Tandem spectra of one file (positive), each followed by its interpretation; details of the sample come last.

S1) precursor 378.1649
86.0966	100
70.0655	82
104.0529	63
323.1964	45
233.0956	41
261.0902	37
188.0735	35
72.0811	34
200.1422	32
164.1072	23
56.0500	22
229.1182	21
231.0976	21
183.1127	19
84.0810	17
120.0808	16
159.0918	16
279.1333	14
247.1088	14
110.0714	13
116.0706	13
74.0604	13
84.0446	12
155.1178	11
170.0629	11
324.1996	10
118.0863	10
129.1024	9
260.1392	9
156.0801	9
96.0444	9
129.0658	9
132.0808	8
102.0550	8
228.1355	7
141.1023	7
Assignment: By mass alone: 159.0918 C10H11N2+, 156.0801 C11H10N+, 132.0808 C9H10N+, 129.0658 C5H9N2O2+, 118.0863 C5H12NO2+, 116.0706 C5H10NO2+, 102.0550 C4H8NO2+, 86.0966 C5H12N+, 84.0810 C5H10N+, 84.0446 C4H6NO+, 74.0604 C3H8NO+, 72.0811 C4H10N+, 70.0655 C4H8N+, 56.0500 C3H6N+. Possible markers: 159.0918 (tryptophan immonium), 86.0966 (leucine or isoleucine immonium), 84.0810 (lysine or pipecolate immonium). No confident formula. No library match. It comes off at 1.7 min.

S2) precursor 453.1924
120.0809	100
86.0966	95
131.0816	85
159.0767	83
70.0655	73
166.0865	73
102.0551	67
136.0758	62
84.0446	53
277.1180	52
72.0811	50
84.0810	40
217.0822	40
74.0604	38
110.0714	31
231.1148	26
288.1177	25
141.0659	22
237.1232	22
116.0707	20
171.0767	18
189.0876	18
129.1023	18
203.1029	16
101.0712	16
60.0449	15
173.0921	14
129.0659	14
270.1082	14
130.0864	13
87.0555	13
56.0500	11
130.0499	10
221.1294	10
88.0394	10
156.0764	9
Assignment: By mass alone: 173.0921 C7H13N2O3+, 159.0767 C6H11N2O3+, 156.0764 C6H10N3O2+, 141.0659 C6H9N2O2+, 131.0816 C5H11N2O2+, 130.0499 C5H8NO3+, 129.0659 C5H9N2O2+, 116.0707 C5H10NO2+, 102.0551 C4H8NO2+, 101.0712 C4H9N2O+, 88.0394 C3H6NO2+, 87.0555 C3H7N2O+, 86.0966 C5H12N+, 84.0810 C5H10N+, 84.0446 C4H6NO+, 74.0604 C3H8NO+, 72.0811 C4H10N+, 70.0655 C4H8N+, 60.0449 C2H6NO+, 56.0500 C3H6N+. Possible markers: 86.0966 (leucine or isoleucine immonium), 84.0810 (lysine or pipecolate immonium), 84.0446 (glutamate or glutamine fragment). No confident formula. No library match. It comes off at 1.7 min.

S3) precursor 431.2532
86.0966	100	C5H12N+
72.0811	54	C4H10N+
70.0655	26	C4H8N+
243.1337	15	C11H19N2O4+
215.1394	15	C10H19N2O3+
185.1650	14	C10H21N2O+
213.1600	12	C11H21N2O2+
189.1235	12	C8H17N2O3+
84.0810	10	C5H10N+
202.0822	9	C7H12N3O4+
219.1344	8	C9H19N2O4+
201.1235	8	C9H17N2O3+
229.1186	7	C10H17N2O4+
118.0864	7	C5H12NO2+
129.1023	7	C6H13N2O+
84.0446	7	C4H6NO+
102.0552	6	C4H8NO2+
116.0707	6	C5H10NO2+
110.0714	6	C5H8N3+
229.1544	6	C11H21N2O3+
242.1501	5	C11H20N3O3+
87.0999	5
60.0449	4	C2H6NO+
185.1289	4	C9H17N2O2+
136.0758	4
157.1340	4
120.0808	4
199.1808	3
130.0865	3
74.0604	3
197.1284	3
187.0714	3
143.1179	3
223.1081	3
130.0501	3
183.1130	3
Assignment: [M+H]+ of C19H34N4O7; a weak lead is CCC(C)C(N)C(=O)NC(C)C(=O)NC(C(=O)NC(CCC(=O)O)C(=O)O)C(C)C or something close to it. Estimated probability 0.51. It comes off at 1.7 min.

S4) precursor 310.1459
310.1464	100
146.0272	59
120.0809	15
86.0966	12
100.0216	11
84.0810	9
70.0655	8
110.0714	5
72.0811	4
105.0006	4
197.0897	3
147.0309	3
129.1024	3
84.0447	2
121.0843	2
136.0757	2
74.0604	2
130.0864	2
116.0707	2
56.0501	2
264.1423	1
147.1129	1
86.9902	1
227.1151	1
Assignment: By mass alone: 86.0966 C5H12N+, 84.0810 C5H10N+, 72.0811 C4H10N+, 70.0655 C4H8N+. Possible markers: 86.0966 (leucine or isoleucine immonium), 84.0810 (lysine or pipecolate immonium). Formula candidates: C16H24NO3S+, score 0.27. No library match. It comes off at 1.8 min.

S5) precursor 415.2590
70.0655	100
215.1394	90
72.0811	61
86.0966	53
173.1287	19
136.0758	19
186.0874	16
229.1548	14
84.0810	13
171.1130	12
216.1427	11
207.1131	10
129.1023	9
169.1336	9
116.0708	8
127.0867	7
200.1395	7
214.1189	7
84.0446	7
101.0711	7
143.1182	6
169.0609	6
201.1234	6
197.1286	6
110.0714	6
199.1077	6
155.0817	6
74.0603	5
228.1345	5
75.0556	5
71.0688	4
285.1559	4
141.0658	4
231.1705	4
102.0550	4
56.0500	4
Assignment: By mass alone: 169.0609 C7H9N2O3+, 116.0708 C5H10NO2+, 101.0711 C4H9N2O+, 86.0966 C5H12N+, 84.0810 C5H10N+, 84.0446 C4H6NO+, 74.0603 C3H8NO+, 72.0811 C4H10N+, 70.0655 C4H8N+. Possible markers: 86.0966 (leucine or isoleucine immonium), 70.0655 (proline immonium). No confident formula. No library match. It comes off at 1.8 min.

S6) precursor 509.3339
72.0811	100	C4H10N+
86.0966	96	C5H12N+
245.1861	34	C12H25N2O3+
265.1545	30	C14H21N2O3+
70.0655	26	C4H8N+
120.0809	23
166.0865	22	C9H12NO2+
323.1966	19	C17H27N2O4+
116.0708	16	C5H10NO2+
84.0810	16	C5H10N+
136.0758	12	C8H10NO+
164.1072	10	C10H14NO+
129.1024	7	C6H13N2O+
84.0446	6	C4H6NO+
110.0714	6	C5H8N3+
132.1022	6	C6H14NO2+
87.0999	6
263.1399	5	C14H19N2O3+
74.0604	5	C3H8NO+
159.0769	5	C6H11N2O3+
199.1807	5	C11H23N2O+
55.0548	5	C4H7+
359.2187	5	C17H31N2O6+
266.1584	4
96.0444	4	C5H6NO+
246.1894	4
215.1395	4	C10H19N2O3+
264.1425	4
102.0549	4
143.1183	4
147.0767	4
104.0529	4
166.1231	4
73.0844	4
200.1268	3
324.1995	3
Assignment: Ion formula probably C26H45N4O6+. Estimated probability 0.70. It comes off at 1.8 min.

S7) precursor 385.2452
86.0966	100	C5H12N+
136.0758	92	C8H10NO+
70.0655	90	C4H8N+
120.0809	68
72.0811	61	C4H10N+
283.1439	37
215.1395	30	C10H19N2O3+
84.0810	28	C5H10N+
110.0714	25	C5H8N3+
169.1336	22	C9H17N2O+
129.1023	17	C6H13N2O+
116.0706	17	C5H10NO2+
197.1287	17	C10H17N2O2+
84.0446	16	C4H6NO+
223.1081	13	C11H15N2O3+
185.1649	11	C10H21N2O+
143.1180	10	C7H15N2O+
60.0449	9	C2H6NO+
102.0551	9	C4H8NO2+
156.0768	8	C6H10N3O2+
74.0604	8	C3H8NO+
106.0500	7	C3H8NO3+
311.1375	7
173.1285	6	C8H17N2O2+
130.0865	6	C6H12NO2+
118.0866	5	C5H12NO2+
69.0703	5	C5H9+
88.0395	5	C3H6NO2+
56.0500	5	C3H6N+
140.0686	5
87.0998	5
87.0556	5	C3H7N2O+
101.0711	5	C4H9N2O+
213.1599	4	C11H21N2O2+
201.1241	4	C9H17N2O3+
71.0687	4
Assignment: Likely formula C18H32N4O5 ([M+H]+, ion C18H33N4O5+). Estimated probability 0.71. It comes off at 1.8 min.

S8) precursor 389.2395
86.0966	100	C5H12N+
72.0812	38	C4H10N+
70.0655	28	C4H8N+
201.1235	16	C9H17N2O3+
173.1287	15	C8H17N2O2+
84.0810	15	C5H10N+
74.0604	9	C3H8NO+
116.0707	9	C5H10NO2+
120.0810	9
143.1182	9	C7H15N2O+
189.1236	8	C8H17N2O3+
132.1021	8	C6H14NO2+
110.0714	8	C5H8N3+
84.0446	8	C4H6NO+
159.0768	8	C6H11N2O3+
128.1071	7	C7H14NO+
231.1707	7	C11H23N2O3+
188.0707	6	C11H10NO2+
131.0818	6	C5H11N2O2+
129.1023	6	C6H13N2O+
87.0999	6
141.0659	5	C6H9N2O2+
136.0760	5	C8H10NO+
87.0555	4	C3H7N2O+
102.0551	4	C4H8NO2+
130.0864	4	C6H12NO2+
88.0394	4
205.0974	3
69.0704	3
183.1132	3
290.1710	3
323.1958	3
272.1599	3
162.0765	3
254.1496	3
159.0921	3
Assignment: Likely formula C17H32N4O6 ([M+H]+, ion C17H33N4O6+). This scan alone may not settle the call. Estimated probability 0.92. It comes off at 1.8 min.

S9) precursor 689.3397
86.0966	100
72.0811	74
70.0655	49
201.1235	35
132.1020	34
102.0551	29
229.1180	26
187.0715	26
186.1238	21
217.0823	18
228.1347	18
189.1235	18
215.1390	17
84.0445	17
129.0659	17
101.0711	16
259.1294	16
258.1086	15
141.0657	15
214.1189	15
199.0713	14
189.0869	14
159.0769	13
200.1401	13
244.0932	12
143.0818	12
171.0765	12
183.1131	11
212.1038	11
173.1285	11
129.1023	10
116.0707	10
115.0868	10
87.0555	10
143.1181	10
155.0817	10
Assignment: By mass alone: 171.0765 C7H11N2O3+, 143.0818 C6H11N2O2+, 141.0657 C6H9N2O2+, 129.0659 C5H9N2O2+, 116.0707 C5H10NO2+, 115.0868 C5H11N2O+, 102.0551 C4H8NO2+, 101.0711 C4H9N2O+, 87.0555 C3H7N2O+, 86.0966 C5H12N+, 84.0445 C4H6NO+, 72.0811 C4H10N+, 70.0655 C4H8N+. Possible markers: 86.0966 (leucine or isoleucine immonium), 84.0445 (glutamate or glutamine fragment), 70.0655 (proline immonium). No confident formula. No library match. It comes off at 1.8 min.

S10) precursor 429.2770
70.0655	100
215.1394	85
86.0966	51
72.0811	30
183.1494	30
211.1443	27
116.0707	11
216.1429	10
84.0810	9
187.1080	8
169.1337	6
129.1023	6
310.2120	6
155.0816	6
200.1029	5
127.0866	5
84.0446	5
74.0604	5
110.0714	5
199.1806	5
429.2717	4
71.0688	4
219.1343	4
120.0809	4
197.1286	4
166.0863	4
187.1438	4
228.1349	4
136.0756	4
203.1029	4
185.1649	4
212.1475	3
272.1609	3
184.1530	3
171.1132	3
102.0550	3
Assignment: Possibly a dimer of the ion at 215.1394. By mass alone: 116.0707 C5H10NO2+, 86.0966 C5H12N+, 84.0810 C5H10N+, 84.0446 C4H6NO+, 74.0604 C3H8NO+, 72.0811 C4H10N+, 70.0655 C4H8N+. Possible markers: 86.0966 (leucine or isoleucine immonium), 70.0655 (proline immonium). No confident formula. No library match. It comes off at 1.8 min.

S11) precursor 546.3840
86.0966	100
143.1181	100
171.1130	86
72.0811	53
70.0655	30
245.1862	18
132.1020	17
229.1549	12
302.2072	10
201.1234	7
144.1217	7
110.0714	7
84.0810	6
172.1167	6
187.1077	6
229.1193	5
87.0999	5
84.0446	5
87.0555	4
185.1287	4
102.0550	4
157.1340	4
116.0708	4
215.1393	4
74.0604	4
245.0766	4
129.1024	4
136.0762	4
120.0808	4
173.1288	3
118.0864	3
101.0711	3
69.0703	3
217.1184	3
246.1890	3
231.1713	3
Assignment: By mass alone: 86.0966 C5H12N+, 84.0810 C5H10N+, 72.0811 C4H10N+, 70.0655 C4H8N+. Possible markers: 86.0966 (leucine or isoleucine immonium), 70.0655 (proline immonium). No confident formula. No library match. It comes off at 1.8 min.

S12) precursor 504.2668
86.0966	100	C5H12N+
72.0812	44	C4H10N+
70.0655	33	C4H8N+
245.1862	17	C12H25N2O3+
84.0810	14	C5H10N+
201.1236	13	C9H17N2O3+
143.1180	12	C7H15N2O+
173.1287	12	C8H17N2O2+
110.0714	12	C5H8N3+
129.1024	11	C6H13N2O+
84.0446	11	C4H6NO+
187.1076	11	C8H15N2O3+
159.1127	9	C7H15N2O2+
87.0555	8	C3H7N2O+
101.0710	7	C4H9N2O+
116.0708	7	C5H10NO2+
74.0604	7	C3H8NO+
215.1396	7	C10H19N2O3+
136.0760	7	C8H10NO+
102.0552	7	C4H8NO2+
171.1131	7	C8H15N2O2+
120.0810	7
157.1334	6	C8H17N2O+
286.1396	5	C12H20N3O5+
87.1000	5
60.0449	5	C2H6NO+
159.0904	5
159.0769	5	C6H11N2O3+
132.1019	4	C6H14NO2+
183.1131	4	C9H15N2O2+
146.1179	4	C7H16NO2+
157.0978	4	C7H13N2O2+
229.1192	4	C10H17N2O4+
88.0394	4	C3H6NO2+
130.0502	4	C5H8NO3+
187.0716	4
Assignment: Ion formula probably C21H38N5O9+. This ion alone may not settle the call. Estimated probability 0.52. It comes off at 1.8 min.

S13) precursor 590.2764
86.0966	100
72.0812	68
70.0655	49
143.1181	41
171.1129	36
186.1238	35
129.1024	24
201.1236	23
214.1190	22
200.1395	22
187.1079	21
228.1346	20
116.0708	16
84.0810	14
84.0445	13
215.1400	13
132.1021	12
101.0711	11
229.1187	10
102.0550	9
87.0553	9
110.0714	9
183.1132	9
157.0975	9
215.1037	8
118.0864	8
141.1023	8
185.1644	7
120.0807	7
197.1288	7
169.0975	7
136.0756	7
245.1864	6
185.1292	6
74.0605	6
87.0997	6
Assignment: By mass alone: 157.0975 C7H13N2O2+, 118.0864 C5H12NO2+, 116.0708 C5H10NO2+, 102.0550 C4H8NO2+, 101.0711 C4H9N2O+, 87.0553 C3H7N2O+, 86.0966 C5H12N+, 84.0810 C5H10N+, 84.0445 C4H6NO+, 74.0605 C3H8NO+, 72.0812 C4H10N+, 70.0655 C4H8N+. Possible markers: 86.0966 (leucine or isoleucine immonium), 70.0655 (proline immonium). No confident formula. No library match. It comes off at 1.8 min.

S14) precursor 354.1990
86.0966	100	C5H12N+
354.2012	94	precursor
70.0655	83	C4H8N+
84.0810	58	C5H10N+
72.0811	49	C4H10N+
120.0809	38
110.0714	26	C5H8N3+
241.1164	24	C9H18N2NaO4+
116.0708	23	C5H10NO2+
129.1024	23	C6H13N2O+
310.1736	22	C13H25N3NaO4+ loss of C2H4O
84.0447	20	C4H6NO+
197.0900	19	C7H14N2NaO3+
136.0759	19	C8H10NO+
74.0605	18	C3H8NO+
187.1443	17	C9H19N2O2+
130.0864	16	C6H12NO2+
101.0711	10	C4H9N2O+
88.0395	10	C3H6NO2+
56.0501	10	C3H6N+
244.1295	9	C10H18N3O4+
102.0550	9	C4H8NO2+
60.0449	9	C2H6NO+
156.0768	9	C6H10N3O2+
87.0999	9
143.1178	8	C7H15N2O+
221.1659	8	C13H21N2O+
147.1132	8	C6H15N2O2+
128.0707	7	C6H10NO2+
132.1020	7	C6H14NO2+
154.0850	6	C6H13NNaO2+
201.1238	5	C9H17N2O3+
142.0478	5	C4H9NNaO3+
255.1318	5	C10H20N2NaO4+ loss of C5H9NO
69.0703	5	C5H9+
147.0766	5	C5H11N2O3+
Assignment: Likely formula C15H29N3O5 ([M+Na]+, ion C15H29N3NaO5+). Estimated probability 0.77. It comes off at 1.8 min.

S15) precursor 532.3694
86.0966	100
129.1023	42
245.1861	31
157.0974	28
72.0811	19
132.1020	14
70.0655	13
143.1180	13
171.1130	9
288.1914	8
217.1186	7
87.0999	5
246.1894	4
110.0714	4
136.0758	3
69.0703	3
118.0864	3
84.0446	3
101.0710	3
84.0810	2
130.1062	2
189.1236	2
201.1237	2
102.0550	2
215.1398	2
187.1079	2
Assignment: By mass alone: 86.0966 C5H12N+, 72.0811 C4H10N+, 70.0655 C4H8N+. Possible markers: 86.0966 (leucine or isoleucine immonium). No confident formula. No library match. It comes off at 1.8 min.

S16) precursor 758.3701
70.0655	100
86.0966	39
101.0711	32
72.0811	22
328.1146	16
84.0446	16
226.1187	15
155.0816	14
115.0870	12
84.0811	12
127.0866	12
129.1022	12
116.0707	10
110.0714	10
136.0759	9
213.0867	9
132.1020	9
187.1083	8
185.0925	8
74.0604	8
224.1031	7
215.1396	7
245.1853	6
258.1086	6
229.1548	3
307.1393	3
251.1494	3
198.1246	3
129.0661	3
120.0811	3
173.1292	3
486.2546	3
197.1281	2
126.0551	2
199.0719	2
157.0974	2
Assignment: By mass alone: 116.0707 C5H10NO2+, 115.0870 C5H11N2O+, 101.0711 C4H9N2O+, 86.0966 C5H12N+, 84.0811 C5H10N+, 84.0446 C4H6NO+, 74.0604 C3H8NO+, 72.0811 C4H10N+, 70.0655 C4H8N+. Possible markers: 86.0966 (leucine or isoleucine immonium), 84.0446 (glutamate or glutamine fragment), 70.0655 (proline immonium). Formula candidates: C35H56N3O15+, score 0.10. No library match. It comes off at 1.8 min.

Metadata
Organism or sample type: Mus musculus
Acquired on: QExactive
Preparation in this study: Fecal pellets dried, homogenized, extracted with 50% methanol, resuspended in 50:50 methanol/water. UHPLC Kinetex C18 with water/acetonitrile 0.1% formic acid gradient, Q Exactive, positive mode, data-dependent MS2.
Strain: DBA/2J
Material: feces
Time: 2 weeks
Dataset: Mouse Paroxetine administration
Tags: fecal metabolome, paroxetine, mouse
